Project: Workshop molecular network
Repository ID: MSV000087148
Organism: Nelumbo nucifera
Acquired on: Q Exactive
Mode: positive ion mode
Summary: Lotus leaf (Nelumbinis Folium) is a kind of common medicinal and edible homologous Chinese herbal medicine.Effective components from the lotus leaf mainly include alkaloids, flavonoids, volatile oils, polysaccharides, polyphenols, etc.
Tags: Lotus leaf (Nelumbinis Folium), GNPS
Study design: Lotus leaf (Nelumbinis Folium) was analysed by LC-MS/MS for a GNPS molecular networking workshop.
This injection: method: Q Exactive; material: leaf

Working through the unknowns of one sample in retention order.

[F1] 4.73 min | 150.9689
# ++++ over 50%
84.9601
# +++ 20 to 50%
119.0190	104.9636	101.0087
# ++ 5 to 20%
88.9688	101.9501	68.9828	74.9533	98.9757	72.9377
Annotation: Likely inorganic or metal-containing ion. Estimated probability 0.80.

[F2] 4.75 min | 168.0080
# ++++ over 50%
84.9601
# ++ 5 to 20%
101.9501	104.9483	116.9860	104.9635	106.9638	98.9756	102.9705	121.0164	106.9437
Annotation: Likely inorganic or metal-containing ion. Estimated probability 0.65.

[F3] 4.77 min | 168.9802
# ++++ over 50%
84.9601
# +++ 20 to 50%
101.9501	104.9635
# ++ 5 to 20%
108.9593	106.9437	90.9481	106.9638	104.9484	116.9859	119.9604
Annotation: Likely inorganic or metal-containing ion. Estimated probability 0.80.

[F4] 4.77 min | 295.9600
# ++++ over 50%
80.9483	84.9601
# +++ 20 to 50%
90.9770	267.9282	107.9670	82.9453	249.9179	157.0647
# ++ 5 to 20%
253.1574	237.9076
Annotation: Likely inorganic or metal-containing ion. Estimated probability 0.65.

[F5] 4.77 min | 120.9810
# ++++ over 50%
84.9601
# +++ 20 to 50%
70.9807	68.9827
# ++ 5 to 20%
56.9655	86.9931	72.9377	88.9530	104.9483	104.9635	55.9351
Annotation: Losses from the precursor: H2S to 86.9931, 2 H2O to 84.9601, CH2O2 + H2O to 56.9655.

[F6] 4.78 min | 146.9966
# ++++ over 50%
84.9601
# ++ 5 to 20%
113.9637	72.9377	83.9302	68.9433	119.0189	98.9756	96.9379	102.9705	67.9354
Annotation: Likely inorganic or metal-containing ion. Estimated probability 0.65.

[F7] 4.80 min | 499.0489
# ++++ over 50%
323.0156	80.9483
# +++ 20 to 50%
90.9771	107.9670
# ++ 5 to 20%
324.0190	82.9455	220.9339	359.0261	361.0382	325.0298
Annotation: C21H16NaO13+; most likely C21H16O13 as [M+Na]+. No structure assigned. Some main peaks are unassigned, so the spectrum may be mixed.

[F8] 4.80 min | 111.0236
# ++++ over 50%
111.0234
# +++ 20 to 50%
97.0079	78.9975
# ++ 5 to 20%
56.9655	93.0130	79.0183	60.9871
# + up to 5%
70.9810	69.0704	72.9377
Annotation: Losses from the precursor: H2O to 93.0130, CH4O to 78.9975.
